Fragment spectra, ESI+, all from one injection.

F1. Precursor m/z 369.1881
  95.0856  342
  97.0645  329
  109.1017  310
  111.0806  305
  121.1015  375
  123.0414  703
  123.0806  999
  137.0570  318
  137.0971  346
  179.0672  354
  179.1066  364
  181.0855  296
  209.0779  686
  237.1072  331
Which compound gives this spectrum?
Likely formula C17H30O7 ([M+Na]+, ion C17H30NaO7+). Retention time: 628 s.
Peak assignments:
  m/z 95.0856 C7H11+
  m/z 97.0645 C6H9O+
  m/z 109.1017 C8H13+
  m/z 111.0806 C7H11O+
  m/z 121.1015 C9H13+
  m/z 137.0971 C9H13O+
  m/z 179.1066 C11H15O2+

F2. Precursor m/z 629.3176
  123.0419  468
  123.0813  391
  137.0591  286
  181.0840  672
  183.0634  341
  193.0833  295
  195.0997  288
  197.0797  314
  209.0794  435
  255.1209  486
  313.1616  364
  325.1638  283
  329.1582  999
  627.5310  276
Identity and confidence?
No confident formula. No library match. Retention time: 644 s.

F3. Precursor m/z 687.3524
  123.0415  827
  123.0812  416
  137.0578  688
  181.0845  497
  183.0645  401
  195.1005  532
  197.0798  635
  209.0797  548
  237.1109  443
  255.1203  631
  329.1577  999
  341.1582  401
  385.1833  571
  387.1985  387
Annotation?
Tentative formulas, best first: C39H52NaO9+ 0.09. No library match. Retention time: 597 s.

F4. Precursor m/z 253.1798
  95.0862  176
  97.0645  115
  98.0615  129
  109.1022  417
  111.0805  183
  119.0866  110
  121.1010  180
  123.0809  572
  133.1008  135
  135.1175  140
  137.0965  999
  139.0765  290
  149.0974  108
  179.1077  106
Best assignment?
Likely formula C15H24O3 ([M+H]+, ion C15H25O3+). Retention time: 690 s.
Peak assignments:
  m/z 95.0862 C7H11+
  m/z 97.0645 C6H9O+
  m/z 109.1022 C8H13+
  m/z 111.0805 C7H11O+
  m/z 119.0866 C9H11+
  m/z 121.1010 C9H13+
  m/z 133.1008 C10H13+
  m/z 135.1175 C10H15+
  m/z 137.0965 C9H13O+
  m/z 139.0765 C8H11O2+
  m/z 149.0974 C10H13O+
  m/z 179.1077 C11H15O2+ (loss of C4H10O)

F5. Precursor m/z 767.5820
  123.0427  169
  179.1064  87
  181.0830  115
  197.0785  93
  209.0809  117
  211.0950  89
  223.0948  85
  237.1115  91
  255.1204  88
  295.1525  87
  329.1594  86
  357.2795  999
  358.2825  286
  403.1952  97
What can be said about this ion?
Ion formula probably C48H79O7+. Retention time: 567 s.
Peak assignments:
  m/z 179.1064 C11H15O2+
  m/z 329.1594 C16H25O7+
  m/z 357.2795 C24H37O2+

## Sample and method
Organism listed for the study: Homo sapiens
Acquired on: maXis
Extract: ethanol
Method: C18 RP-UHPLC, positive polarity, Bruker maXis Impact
Data set: CIAO C18-LC-MS/MS Positive Polarity
Accession: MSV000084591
